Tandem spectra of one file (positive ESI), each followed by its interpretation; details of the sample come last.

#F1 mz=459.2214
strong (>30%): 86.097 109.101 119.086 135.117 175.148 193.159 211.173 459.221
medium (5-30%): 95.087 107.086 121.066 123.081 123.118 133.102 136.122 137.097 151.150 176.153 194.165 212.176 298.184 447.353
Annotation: Neutral losses: C12H20O10 to 135.117. Fragments with one fitting formula: 135.117 C10H15+, 133.102 C10H13+, 123.118 C9H15+, 123.081 C8H11O+, 119.086 C9H11+, 109.101 C8H13+, 107.086 C8H11+, 86.097 C5H12N+. No formula scored well. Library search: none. Elutes at 177 s.

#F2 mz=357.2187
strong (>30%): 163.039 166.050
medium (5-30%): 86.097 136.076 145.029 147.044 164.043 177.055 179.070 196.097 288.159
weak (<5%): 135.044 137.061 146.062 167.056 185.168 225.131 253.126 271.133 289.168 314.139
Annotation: Fragments with one fitting formula: 86.097 C5H12N+. Tentative formulas, best first: C21H29N2O3+, score 0.12. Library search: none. Elutes at 177 s.

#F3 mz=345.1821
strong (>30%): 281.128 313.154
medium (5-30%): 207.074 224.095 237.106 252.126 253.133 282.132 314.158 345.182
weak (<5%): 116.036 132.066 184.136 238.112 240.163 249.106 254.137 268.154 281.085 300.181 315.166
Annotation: Ion C19H25N2O4+, likely [M+H]+ of C19H24N2O4; structure open. Elutes at 178 s.
Annotated peaks: 132.066 C5H10NO3+; 252.126 C16H16N2O+•; 253.133 C16H17N2O+; 268.154 C14H22NO4+; 281.128 C17H17N2O2+; 313.154 C18H21N2O3+; 345.182 precursor

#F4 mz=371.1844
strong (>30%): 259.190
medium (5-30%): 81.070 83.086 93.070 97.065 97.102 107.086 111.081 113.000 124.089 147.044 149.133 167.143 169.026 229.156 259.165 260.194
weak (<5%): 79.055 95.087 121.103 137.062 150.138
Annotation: Fragments with one fitting formula: 149.133 C11H17+, 107.086 C8H11+, 93.070 C7H9+, 83.086 C6H11+, 81.070 C6H9+. No formula scored well. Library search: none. Elutes at 178 s.

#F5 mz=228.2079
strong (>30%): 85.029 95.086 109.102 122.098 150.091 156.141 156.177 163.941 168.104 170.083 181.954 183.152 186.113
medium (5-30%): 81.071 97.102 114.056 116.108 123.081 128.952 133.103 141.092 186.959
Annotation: Tentative composition C12H26N3O+. This scan alone may not settle the call. Elutes at 178 s.

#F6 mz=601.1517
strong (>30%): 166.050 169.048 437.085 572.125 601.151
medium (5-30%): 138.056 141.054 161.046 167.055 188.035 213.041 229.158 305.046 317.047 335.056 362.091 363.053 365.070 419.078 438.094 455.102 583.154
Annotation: [M+Na]+ of C27H30O14; a weak lead is Vitexin-2''-O-rhamnoside, CC1OC(OC2C(c3c(O)cc(O)c4c(=O)cc(-c5ccc(O)cc5)oc34)OC(CO)C(O)C2O)C(O)C(O)C1O or something close to it. Elutes at 178 s.
Ranked candidates for C27H30O14 [M+Na]+: Vitexin-2''-O-rhamnoside, CC1OC(OC2C(c3c(O)cc(O)c4c(=O)cc(-c5ccc(O)cc5)oc34)OC(CO)C(O)C2O)C(O)C(O)C1O, p=0.14; isovitexin 2''-O-rhamnoside, CC1OC(OC2C(c3c(O)cc4oc(-c5ccc(O)cc5)cc(=O)c4c3O)OC(CO)C(O)C2O)C(O)C(O)C1O, p=0.05; other, p=0.81
Annotated peaks: 141.054 C7H9O3+; 169.048 C6H10NaO4+; 213.041 C9H9O6+; 317.047 C10H14NaO10+; 335.056 C19H11O6+; 363.053 C11H16NaO12+; 419.078 C14H20NaO13+; 437.085 C21H18NaO9+; 438.094 C21H19NaO9+•; 601.151 precursor

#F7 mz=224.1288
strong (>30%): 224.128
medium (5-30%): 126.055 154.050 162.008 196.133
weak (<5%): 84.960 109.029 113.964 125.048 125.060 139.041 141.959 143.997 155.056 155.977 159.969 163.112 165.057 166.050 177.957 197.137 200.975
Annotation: Tentative composition C12H18NO3+. Elutes at 178 s.
Annotated peaks: 109.029 C6H5O2+; 125.060 C7H9O2+; 126.055 C6H8NO2+; 154.050 C7H8NO3+; 163.112 C11H15O+; 166.050 C8H8NO3+; 196.133 C11H18NO2+; 224.128 precursor

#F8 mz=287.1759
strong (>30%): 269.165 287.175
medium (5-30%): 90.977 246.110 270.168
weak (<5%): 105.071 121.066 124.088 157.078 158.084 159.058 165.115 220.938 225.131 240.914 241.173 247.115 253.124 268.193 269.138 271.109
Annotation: Tentative composition C17H23N2O2+. Elutes at 179 s.
Annotated peaks: 121.066 C8H9O+; 158.084 C10H10N2+•; 269.165 C17H21N2O+; 287.175 precursor

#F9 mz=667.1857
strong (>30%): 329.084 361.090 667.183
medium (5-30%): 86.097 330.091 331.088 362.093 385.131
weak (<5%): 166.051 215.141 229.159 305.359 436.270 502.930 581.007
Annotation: Ion C28H36NaO17+, likely [M+Na]+ of C28H36O17; structure open. Class: Carboxylic acids and derivatives. Elutes at 179 s.
Annotated peaks: 329.084 C12H18NaO9+; 385.131 C12H26NaO12+; 667.183 precursor

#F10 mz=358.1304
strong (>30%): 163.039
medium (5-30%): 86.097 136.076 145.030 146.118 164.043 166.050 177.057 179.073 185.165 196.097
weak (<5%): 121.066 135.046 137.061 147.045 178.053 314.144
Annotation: Tentative composition C19H20NO6+. This scan alone may not settle the call. Elutes at 179 s.
Ranked candidates for C19H19NO6 [M+H]+: O=C(O)COc1ccc(CCNC(=O)C=Cc2ccc(O)c(O)c2)cc1, p=0.13; other, p=0.87
Annotated peaks: 86.097 C5H12N+; 136.076 C8H10NO+; 163.039 C9H7O3+; 166.050 C8H8NO3+; 196.097 C10H14NO3+

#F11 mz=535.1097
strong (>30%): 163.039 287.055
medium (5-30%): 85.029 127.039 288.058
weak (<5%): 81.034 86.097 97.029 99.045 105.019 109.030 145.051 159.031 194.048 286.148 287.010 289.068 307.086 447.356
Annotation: [M+H]+ of C24H22O14; a weak lead is UNII-Y21Y84KXUM, O=C(O)CC(=O)OCC1OC(Oc2c(-c3ccc(O)cc3)oc3cc(O)cc(O)c3c2=O)C(O)C(O)C1O or something close to it. Elutes at 179 s.
Ranked candidates for C24H22O14 [M+H]+: UNII-Y21Y84KXUM, O=C(O)CC(=O)OCC1OC(Oc2c(-c3ccc(O)cc3)oc3cc(O)cc(O)c3c2=O)C(O)C(O)C1O, p=0.66; other, p=0.34
Annotated peaks: 81.034 C5H5O+; 85.029 C4H5O2+; 97.029 C5H5O2+; 127.039 C6H7O3+; 163.039 C9H7O3+; 287.055 C15H11O6+

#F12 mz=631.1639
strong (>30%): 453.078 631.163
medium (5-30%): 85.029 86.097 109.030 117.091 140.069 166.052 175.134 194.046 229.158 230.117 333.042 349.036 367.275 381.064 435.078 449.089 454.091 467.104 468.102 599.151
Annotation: Fragments with one fitting formula: 109.030 C6H5O2+, 86.097 C5H12N+, 85.029 C4H5O2+. No formula scored well. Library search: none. Elutes at 181 s.

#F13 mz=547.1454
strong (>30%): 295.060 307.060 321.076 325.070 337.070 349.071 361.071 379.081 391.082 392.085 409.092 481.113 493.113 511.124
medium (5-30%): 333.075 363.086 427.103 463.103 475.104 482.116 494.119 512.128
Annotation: The ion is C26H27O13+. Elutes at 181 s.
Annotated peaks: 295.060 C17H11O5+; 307.060 C18H11O5+; 321.076 C19H13O5+; 325.070 C18H13O6+; 333.075 C20H13O5+; 337.070 C19H13O6+; 349.071 C20H13O6+; 363.086 C21H15O6+; 379.081 C21H15O7+; 409.092 C22H17O8+; 427.103 C22H19O9+; 463.103 C25H19O9+; 475.104 C26H19O9+; 481.113 C25H21O10+; 493.113 C26H21O10+; 511.124 C26H23O11+

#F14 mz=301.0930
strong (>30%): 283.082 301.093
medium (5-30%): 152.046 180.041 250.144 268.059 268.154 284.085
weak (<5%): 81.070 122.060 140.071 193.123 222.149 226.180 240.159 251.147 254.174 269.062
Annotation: Tentative composition C14H13N4O4+. Elutes at 181 s.
Annotated peaks: 122.060 C7H8NO+; 152.046 C6H6N3O2+; 180.041 C7H6N3O3+; 268.059 C13H8N4O3+•; 283.082 C14H11N4O3+; 301.093 precursor

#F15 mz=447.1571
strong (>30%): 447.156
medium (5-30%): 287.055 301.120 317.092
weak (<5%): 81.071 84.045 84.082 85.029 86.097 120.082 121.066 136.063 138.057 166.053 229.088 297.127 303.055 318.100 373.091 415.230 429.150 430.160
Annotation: Ion C20H28N2NaO6S+, likely [M+Na]+ of C20H28N2O6S; structure open. This scan alone may not settle the call. Elutes at 182 s.
Annotated peaks: 81.071 C6H9+; 84.045 C4H6NO+; 84.082 C5H10N+; 85.029 C4H5O2+; 86.097 C5H12N+; 120.082 C8H10N+; 121.066 C8H9O+; 287.055 C10H16NaO6S+; 303.055 C13H14NNaO4S+•; 447.156 precursor

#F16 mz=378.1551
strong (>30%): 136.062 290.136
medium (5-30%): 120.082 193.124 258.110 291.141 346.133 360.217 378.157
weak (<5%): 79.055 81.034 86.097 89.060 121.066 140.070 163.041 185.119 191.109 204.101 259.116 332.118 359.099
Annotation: Tentative composition C19H24NO7+. Elutes at 182 s.

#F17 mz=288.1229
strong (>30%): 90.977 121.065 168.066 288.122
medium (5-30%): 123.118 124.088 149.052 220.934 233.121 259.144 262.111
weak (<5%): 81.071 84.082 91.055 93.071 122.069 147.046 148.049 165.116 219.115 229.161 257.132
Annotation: Ion C16H18NO4+, likely [M+H]+ of C16H17NO4; structure open. Elutes at 183 s.

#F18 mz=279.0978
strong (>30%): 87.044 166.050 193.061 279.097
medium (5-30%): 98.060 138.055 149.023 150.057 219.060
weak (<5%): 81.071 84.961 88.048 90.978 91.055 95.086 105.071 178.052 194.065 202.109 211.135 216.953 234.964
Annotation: Tentative formulas, best first: C13H15N2O5+, score 0.71. The first would be C13H14N2O5 as [M+H]+. Under C13H15N2O5+: fragments: 193.061 C9H9N2O3+, 166.050 C8H8NO3+, 149.023 C8H5O3+, 138.055 C7H8NO2+, 98.060 C5H8NO+, 87.044 C4H7O2+. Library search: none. Elutes at 184 s.

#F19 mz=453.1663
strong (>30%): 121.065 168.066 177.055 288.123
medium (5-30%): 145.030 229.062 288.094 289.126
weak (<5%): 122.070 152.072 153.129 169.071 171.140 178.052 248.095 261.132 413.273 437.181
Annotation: Tentative composition C19H30N2NaO7S+. Another ion of the same compound would help confirm this. Elutes at 184 s.
Annotated peaks: 121.065 C8H9O+; 145.030 C4H10NaO2S+; 168.066 C8H10NO3+; 177.055 C10H9O3+

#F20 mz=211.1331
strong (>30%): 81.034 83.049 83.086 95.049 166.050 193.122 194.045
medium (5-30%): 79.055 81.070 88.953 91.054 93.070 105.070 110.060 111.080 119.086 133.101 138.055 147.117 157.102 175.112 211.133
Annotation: [M+H]+ of C12H18O3; best candidate, uncertain: 2-furan-octanoic acid, O=C(O)CCCCCCCc1ccco1. Elutes at 184 s.
Ranked candidates for C12H18O3 [M+H]+: 2-furan-octanoic acid, O=C(O)CCCCCCCc1ccco1, p=0.52; other, p=0.48
Annotated peaks: 79.055 C6H7+; 81.034 C5H5O+; 81.070 C6H9+; 83.049 C5H7O+; 83.086 C6H11+; 91.054 C7H7+; 93.070 C7H9+; 95.049 C6H7O+; 105.070 C8H9+; 111.080 C7H11O+; 119.086 C9H11+; 133.101 C10H13+; 147.117 C11H15+; 157.102 C12H13+; 175.112 C12H15O+; 193.122 C12H17O2+; 211.133 precursor

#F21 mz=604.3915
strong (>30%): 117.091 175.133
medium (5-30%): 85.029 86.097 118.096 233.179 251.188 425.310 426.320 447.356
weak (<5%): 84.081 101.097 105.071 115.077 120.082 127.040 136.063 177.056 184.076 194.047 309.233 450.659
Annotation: Ion C27H58NO13+, likely [M+NH4]+ of C27H54O13; structure open. Elutes at 185 s.
Ranked candidates for C27H54O13 [M+NH4]+: CC(O)COC(C)COC(C)COC(C)COC(C)COC(C)COC(C)COC1OC(CO)C(O)C(O)C1O (in silico), p=0.14; CC(CO)OCC(C)OCC(C)OCC(C)OCC(C)OCC(C)OCC(C)OC1OC(CO)C(O)C(O)C1O (in silico), p=0.04; other, p=0.82
Annotated peaks: 85.029 C4H5O2+; 115.077 C6H11O2+; 117.091 C6H13O2+; 175.133 C9H19O3+; 425.310 C21H45O8+; 426.320 C24H44NO5+

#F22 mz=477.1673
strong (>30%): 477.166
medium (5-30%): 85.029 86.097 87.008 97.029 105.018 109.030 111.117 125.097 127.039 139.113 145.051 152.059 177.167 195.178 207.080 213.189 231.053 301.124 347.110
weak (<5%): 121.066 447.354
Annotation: Fragments with one fitting formula: 139.113 C9H15O+, 121.066 C8H9O+, 111.117 C8H15+, 105.018 C3H5O4+, 97.029 C5H5O2+, 87.008 C3H3O3+, 86.097 C5H12N+, 85.029 C4H5O2+. No formula scored well. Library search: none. Elutes at 186 s.

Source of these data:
Species: Zea mays
Mass spectrometer: Q-Exactive
Preparation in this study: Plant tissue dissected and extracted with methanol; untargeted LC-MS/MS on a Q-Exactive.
Treatment: untreated control
Extract: methanol
Material: corn plant tissue
Title: Corn-Bacillus Interaction V
MassIVE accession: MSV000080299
